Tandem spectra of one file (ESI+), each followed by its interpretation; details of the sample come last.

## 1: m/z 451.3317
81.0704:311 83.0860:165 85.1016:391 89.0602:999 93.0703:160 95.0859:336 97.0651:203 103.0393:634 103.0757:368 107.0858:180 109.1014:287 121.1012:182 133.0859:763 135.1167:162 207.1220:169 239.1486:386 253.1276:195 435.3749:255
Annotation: Small ions: 135.1167 C10H15+, 109.1014 C8H13+, 107.0858 C8H11+, 103.0757 C5H11O2+, 103.0393 C4H7O3+, 97.0651 C6H9O+, 95.0859 C7H11+, 93.0703 C7H9+, 89.0602 C4H9O2+, 85.1016 C6H13+, 83.0860 C6H11+, 81.0704 C6H9+. No formula scored well. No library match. Retention 5.6 min.

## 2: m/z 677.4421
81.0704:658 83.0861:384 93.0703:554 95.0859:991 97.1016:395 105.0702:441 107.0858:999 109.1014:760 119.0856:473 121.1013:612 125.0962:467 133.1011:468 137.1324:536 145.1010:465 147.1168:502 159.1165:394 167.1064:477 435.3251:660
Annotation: Ranked ion formulas (unconfirmed): C42H61O7+, score 0.63. The first would be C42H60O7 as [M+H]+. Under C42H61O7+: assigned ions: 435.3251 C30H43O2+, 167.1064 C10H15O2+, 159.1165 C12H15+, 147.1168 C11H15+, 145.1010 C11H13+, 137.1324 C10H17+, 119.0856 C9H11+, 109.1014 C8H13+, 107.0858 C8H11+, 105.0702 C8H9+, 97.1016 C7H13+, 95.0859 C7H11+, 93.0703 C7H9+, 83.0861 C6H11+, 81.0704 C6H9+. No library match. Retention 5.6 min.

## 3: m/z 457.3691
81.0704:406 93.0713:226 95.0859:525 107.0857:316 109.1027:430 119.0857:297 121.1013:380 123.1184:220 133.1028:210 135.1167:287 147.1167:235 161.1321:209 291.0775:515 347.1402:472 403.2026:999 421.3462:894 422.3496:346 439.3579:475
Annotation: Likely formula C30H48O3 ([M+H]+, ion C30H49O3+). Retention 5.8 min.
Peaks: 81.0704 C6H9+; 95.0859 C7H11+; 107.0857 C8H11+; 119.0857 C9H11+; 135.1167 C10H15+; 147.1167 C11H15+; 161.1321 C12H17+; 421.3462 C30H45O+ loss of 2 H2O; 439.3579 C30H47O2+ loss of H2O

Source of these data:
Source given for the study: drinking fountain
Instrument: Q Exactive
Preparation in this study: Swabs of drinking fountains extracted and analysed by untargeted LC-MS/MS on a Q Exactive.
Setting: public drinking fountain
Material: drinking fountain swab
Project: Wide MS Course Human Habitat Group 5
